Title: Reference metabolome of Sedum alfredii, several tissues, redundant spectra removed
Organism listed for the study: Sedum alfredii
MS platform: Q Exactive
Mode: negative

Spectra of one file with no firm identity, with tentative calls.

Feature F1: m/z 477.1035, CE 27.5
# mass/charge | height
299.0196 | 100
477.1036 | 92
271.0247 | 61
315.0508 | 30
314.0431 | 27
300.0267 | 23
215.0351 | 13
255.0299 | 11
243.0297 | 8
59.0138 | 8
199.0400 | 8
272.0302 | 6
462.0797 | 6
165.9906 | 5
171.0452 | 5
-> Mass differences fit C6H10O5 to 315.0508. Composition C22H21O12-; not identified further.

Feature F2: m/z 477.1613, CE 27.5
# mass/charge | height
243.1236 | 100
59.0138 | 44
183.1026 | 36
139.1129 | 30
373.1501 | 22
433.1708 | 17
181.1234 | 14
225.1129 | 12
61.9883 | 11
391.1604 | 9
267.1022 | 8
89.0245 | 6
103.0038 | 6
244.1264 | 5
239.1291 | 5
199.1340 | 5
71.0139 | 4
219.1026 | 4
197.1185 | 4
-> Ion formula probably C20H29O13-. Confidence 0.87.

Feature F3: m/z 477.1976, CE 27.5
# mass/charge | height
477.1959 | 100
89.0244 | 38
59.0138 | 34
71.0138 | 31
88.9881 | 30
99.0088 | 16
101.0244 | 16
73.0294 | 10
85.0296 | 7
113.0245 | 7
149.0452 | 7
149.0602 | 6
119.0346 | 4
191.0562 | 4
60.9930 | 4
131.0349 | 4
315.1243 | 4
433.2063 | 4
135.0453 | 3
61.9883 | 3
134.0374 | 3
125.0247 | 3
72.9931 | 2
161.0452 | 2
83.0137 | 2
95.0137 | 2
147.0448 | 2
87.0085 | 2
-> Small ions: 89.0244 C3H5O3-, 71.0138 C3H3O2-, 59.0138 C2H3O2-. Often a marker: 89.0244 (lactate); isomers are possible.

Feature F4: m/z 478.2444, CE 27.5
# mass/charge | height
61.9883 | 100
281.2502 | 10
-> Ion formula probably C25H36NO8-. Confidence 0.74.

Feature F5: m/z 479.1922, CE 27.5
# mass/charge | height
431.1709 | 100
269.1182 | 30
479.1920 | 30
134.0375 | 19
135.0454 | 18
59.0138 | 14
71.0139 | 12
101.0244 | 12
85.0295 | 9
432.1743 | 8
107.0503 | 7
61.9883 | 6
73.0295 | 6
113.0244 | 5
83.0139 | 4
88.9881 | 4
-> Likely formula C24H32O10 ([M-H]-, ion C24H31O10-).

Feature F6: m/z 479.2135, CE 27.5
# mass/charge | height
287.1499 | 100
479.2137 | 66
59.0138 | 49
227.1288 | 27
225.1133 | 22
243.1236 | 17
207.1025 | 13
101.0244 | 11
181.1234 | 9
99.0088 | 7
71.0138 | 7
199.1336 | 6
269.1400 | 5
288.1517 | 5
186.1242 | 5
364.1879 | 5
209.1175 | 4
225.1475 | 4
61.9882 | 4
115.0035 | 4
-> Ion formula probably C21H35O12-. Confidence 0.88.

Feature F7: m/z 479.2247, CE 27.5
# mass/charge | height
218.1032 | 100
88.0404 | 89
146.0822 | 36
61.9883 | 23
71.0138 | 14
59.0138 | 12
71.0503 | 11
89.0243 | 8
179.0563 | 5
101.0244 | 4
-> Small ions: 146.0822 C6H12NO3-, 88.0404 C3H6NO2-, 71.0138 C3H3O2-.

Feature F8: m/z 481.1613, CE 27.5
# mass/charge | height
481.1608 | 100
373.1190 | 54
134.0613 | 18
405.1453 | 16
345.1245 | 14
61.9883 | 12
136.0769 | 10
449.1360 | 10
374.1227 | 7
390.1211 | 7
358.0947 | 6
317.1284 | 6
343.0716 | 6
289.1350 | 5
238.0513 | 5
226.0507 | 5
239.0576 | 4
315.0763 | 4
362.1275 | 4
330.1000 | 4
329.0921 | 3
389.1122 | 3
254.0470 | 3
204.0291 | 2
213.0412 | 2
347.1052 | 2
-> Mass differences fit CH4O to 449.1360. Small ions: 136.0769 C8H10NO-. Ranked ion formulas (unconfirmed): C25H25N2O8-, score 0.49.

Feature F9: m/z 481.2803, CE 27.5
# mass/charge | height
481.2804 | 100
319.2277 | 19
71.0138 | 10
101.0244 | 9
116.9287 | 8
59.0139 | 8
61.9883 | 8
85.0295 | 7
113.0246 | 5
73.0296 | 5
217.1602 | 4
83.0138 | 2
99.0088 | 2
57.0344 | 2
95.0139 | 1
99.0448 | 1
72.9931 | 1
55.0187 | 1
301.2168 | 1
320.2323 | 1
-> Mass differences fit C6H10O5 to 319.2277. Assigned ions: 113.0246 C5H5O3-, 101.0244 C4H5O3-, 85.0295 C4H5O2-, 73.0296 C3H5O2-, 71.0138 C3H3O2-, 59.0139 C2H3O2-. Composition C26H41O8-; not identified further. Confidence 0.99.

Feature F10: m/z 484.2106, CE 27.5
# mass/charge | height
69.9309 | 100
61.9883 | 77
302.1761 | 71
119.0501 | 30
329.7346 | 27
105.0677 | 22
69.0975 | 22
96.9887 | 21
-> Small ions: 119.0501 C8H7O-, 105.0677 C3H9N2O2-.

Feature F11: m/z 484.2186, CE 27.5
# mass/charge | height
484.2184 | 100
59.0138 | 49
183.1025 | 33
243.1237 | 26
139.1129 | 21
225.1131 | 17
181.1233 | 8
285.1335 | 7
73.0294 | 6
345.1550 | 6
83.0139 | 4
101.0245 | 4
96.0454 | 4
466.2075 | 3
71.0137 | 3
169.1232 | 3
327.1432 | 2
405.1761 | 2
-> Peaks explained: 243.1237 C12H19O5-, 183.1025 C10H15O3-, 139.1129 C9H15O-, 59.0138 C2H3O2-. Ion formula probably C23H34NO10-. Confidence 0.82.

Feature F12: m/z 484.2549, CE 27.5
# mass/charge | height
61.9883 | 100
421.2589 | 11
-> Ion formula probably C24H38NO9-. Confidence 0.68.

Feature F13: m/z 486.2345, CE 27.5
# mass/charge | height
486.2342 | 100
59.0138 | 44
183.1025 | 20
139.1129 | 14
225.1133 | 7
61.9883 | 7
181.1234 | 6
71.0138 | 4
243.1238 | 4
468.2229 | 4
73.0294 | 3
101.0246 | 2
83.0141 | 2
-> Ion formula probably C23H36NO10-. Confidence 0.83.

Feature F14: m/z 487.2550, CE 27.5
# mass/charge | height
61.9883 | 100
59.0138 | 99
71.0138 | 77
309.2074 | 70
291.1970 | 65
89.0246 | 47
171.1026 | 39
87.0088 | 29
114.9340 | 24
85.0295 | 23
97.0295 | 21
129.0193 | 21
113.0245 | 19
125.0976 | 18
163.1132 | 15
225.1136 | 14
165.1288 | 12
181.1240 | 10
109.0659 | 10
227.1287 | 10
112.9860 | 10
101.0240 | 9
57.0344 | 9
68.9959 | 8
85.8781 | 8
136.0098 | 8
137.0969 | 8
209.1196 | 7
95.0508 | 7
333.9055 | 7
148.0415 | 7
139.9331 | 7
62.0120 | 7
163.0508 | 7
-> Assigned ions: 309.2074 C18H29O4-, 71.0138 C3H3O2-, 59.0138 C2H3O2-. Ion formula probably C24H39O10-. Confidence 0.82.

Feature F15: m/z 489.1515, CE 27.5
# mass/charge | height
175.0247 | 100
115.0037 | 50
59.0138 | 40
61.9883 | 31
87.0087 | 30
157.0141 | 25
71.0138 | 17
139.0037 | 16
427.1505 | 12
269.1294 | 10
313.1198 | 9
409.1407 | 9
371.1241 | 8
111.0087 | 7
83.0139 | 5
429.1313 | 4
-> Small ions: 115.0037 C4H3O4-, 87.0087 C3H3O3-, 59.0138 C2H3O2-.
